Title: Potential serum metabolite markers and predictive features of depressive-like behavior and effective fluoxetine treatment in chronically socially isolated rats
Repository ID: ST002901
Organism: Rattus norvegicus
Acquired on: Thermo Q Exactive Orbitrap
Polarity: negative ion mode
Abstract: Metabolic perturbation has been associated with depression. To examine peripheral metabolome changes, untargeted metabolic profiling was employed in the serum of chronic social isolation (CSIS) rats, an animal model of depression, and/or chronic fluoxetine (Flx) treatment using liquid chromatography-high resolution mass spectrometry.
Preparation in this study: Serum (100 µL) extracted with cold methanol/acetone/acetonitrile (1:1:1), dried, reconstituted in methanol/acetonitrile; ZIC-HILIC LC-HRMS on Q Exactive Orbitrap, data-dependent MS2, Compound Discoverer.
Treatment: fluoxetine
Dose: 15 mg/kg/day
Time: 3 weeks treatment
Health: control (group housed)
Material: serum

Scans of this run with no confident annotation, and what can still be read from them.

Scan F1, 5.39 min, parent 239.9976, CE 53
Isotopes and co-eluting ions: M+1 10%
dominant [over 70%]: 159.0337 [C9H5NO2-•],160.0416 [C9H6NO2- (SO3 lost)]
major [30 to 70%]: 239.9970 [precursor]
minor [10 to 30%]: 131.0390 [C8H5NO-•],132.0466 [C8H6NO-]
trace [up to 10%]: 91.9774,169.9460,203.1449
Result: Best ion formula, uncertain: C9H6NO5S-. Confidence 0.81.

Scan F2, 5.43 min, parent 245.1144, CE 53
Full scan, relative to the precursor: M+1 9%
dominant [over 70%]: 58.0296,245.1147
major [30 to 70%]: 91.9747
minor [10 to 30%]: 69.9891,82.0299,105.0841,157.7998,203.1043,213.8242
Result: Precursor loses C2H2O to 203.1043.

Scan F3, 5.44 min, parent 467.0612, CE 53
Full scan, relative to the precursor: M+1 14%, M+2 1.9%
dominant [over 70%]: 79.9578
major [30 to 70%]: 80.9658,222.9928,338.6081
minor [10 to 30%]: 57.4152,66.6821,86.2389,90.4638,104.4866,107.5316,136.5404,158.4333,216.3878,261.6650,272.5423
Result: Reads as inorganic or metal-containing ion. Confidence 0.80.

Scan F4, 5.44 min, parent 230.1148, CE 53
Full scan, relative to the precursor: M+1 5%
dominant [over 70%]: 145.0992 [C6H13N2O2- (C3H3NO2 lost)]
major [30 to 70%]: 187.1099 [C8H15N2O3- (HNCO lost)]
minor [10 to 30%]: 81.9538,91.9741,141.8633,148.0418 [C8H6NO2- (CH10N2O2 lost)],152.9695,230.1152 [precursor]
trace [up to 10%]: 58.0298 [C2H4NO-],60.9290,143.1198 [C7H15N2O- (C2HNO3 lost)]
Result: [M-H]- of C9H17N3O4; best candidate, uncertain: N-acetylhomocitrulline, CC(=O)NC(CCCCNC(N)=O)C(=O)O. Class: Carboxylic acids and derivatives. Confidence 0.66.
Structure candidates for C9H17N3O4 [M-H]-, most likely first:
N-acetylhomocitrulline, CC(=O)NC(CCCCNC(N)=O)C(=O)O (0.66)
none of these (0.34)

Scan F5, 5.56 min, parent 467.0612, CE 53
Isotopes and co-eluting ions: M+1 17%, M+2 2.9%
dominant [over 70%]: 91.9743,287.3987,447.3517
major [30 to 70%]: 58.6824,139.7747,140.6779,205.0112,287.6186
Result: Reads as inorganic or metal-containing ion. This scan alone may not settle the call. Confidence 0.78.

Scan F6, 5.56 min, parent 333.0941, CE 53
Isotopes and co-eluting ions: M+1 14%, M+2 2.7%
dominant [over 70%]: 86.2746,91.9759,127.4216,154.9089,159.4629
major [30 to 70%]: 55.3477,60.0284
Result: Composition C12H17N2O9-; not identified further. This scan alone may not settle the call. Some main peaks are unassigned, so the spectrum may be mixed.

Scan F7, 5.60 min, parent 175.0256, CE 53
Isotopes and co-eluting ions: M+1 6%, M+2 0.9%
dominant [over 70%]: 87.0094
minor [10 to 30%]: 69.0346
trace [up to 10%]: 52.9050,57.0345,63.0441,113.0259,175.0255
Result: Possibly a dimer of the ion at 87.0094.

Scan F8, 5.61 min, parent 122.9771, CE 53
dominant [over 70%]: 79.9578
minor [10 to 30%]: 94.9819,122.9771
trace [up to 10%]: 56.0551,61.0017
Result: Reads as inorganic or metal-containing ion. Confidence 0.65.

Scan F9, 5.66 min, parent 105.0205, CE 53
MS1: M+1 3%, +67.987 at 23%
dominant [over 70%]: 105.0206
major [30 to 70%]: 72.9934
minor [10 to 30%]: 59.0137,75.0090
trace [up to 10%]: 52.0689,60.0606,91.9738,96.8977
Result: Unassigned.

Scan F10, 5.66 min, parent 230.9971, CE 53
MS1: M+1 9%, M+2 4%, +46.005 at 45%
dominant [over 70%]: 107.0516 [C7H7O-],151.0413 [C8H7O3- (SO3 lost)]
major [30 to 70%]: 230.9976 [precursor]
minor [10 to 30%]: 79.9579,123.0469
trace [up to 10%]: 70.9357,93.0353 [C6H5O-],95.0514 [C6H7O-],95.9535,105.0364,106.0436,111.8832,186.1832,222.9580
Result: Likely formula C8H8O6S ([M-H]-, ion C8H7O6S-). Class: Organic sulfuric acids and derivatives. Confidence 0.86.
Structure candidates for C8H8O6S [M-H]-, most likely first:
2-[4-(sulfooxy)phenyl]acetic acid, O=C(O)Cc1ccc(OS(=O)(=O)O)cc1 (0.50)
none of these (0.50)

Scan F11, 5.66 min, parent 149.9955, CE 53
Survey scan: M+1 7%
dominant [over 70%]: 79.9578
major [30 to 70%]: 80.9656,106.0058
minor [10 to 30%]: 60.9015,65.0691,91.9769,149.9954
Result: Reads as inorganic or metal-containing ion. Confidence 0.80.

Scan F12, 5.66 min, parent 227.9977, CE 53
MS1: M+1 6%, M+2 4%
dominant [over 70%]: 148.0416 [C8H6NO2- (SO3 lost)]
major [30 to 70%]: 79.9576,227.9974 [precursor]
minor [10 to 30%]: 92.0514 [C6H6N-],120.0470,147.0338 [C8H5NO2-•]
trace [up to 10%]: 97.0401,186.9818
Result: Likely formula C8H7NO5S ([M-H]-, ion C8H6NO5S-). Confidence 0.89.

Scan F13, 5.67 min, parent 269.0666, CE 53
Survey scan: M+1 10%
dominant [over 70%]: 93.0355 [C6H5O-]
minor [10 to 30%]: 269.0680 [precursor]
trace [up to 10%]: 59.0136 [C2H3O2-],85.0302 [C4H5O2-],193.9070,215.7735,253.0699
Result: Best ion formula, uncertain: C12H13O7-. Confidence 0.54.
Structure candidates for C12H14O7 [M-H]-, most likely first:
Phenyl glucuronide, O=C(O)C1OC(Oc2ccccc2)C(O)C(O)C1O (0.11)
O=C(Oc1ccccc1)C1OC(O)C(O)C(O)C1O (0.07)
O=C(O)c1ccc(OC2OC(CO)C(O)C2O)cc1 (0.05)
none of these (0.77)

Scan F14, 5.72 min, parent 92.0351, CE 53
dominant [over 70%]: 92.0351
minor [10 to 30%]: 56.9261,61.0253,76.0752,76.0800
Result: Best ion formula, uncertain: C2H6NO3-.

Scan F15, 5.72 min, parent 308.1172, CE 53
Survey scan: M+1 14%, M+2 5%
dominant [over 70%]: 79.9577
major [30 to 70%]: 308.1174 [precursor]
minor [10 to 30%]: 80.9656 [HO3S-],106.9822
trace [up to 10%]: 91.9761,124.0091,153.0193,220.0652 [C8H14NO4S- (C4H8O2 lost)]
Result: Best ion formula, uncertain: C12H22NO6S-. Confidence 0.60.

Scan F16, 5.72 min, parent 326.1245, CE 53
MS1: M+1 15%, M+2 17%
dominant [over 70%]: 144.0827 [C10H10N-],186.0936 [C12H12NO-],206.0830 [C11H12NO3-],282.1348 [C14H20NO5- (CO2 lost)]
major [30 to 70%]: 59.0138 [C2H3O2-],71.0138 [C3H3O2-],79.9575,111.8627,118.0680,186.8369
Result: Best ion formula, uncertain: C15H20NO7-. This scan alone may not settle the call. Confidence 0.69.
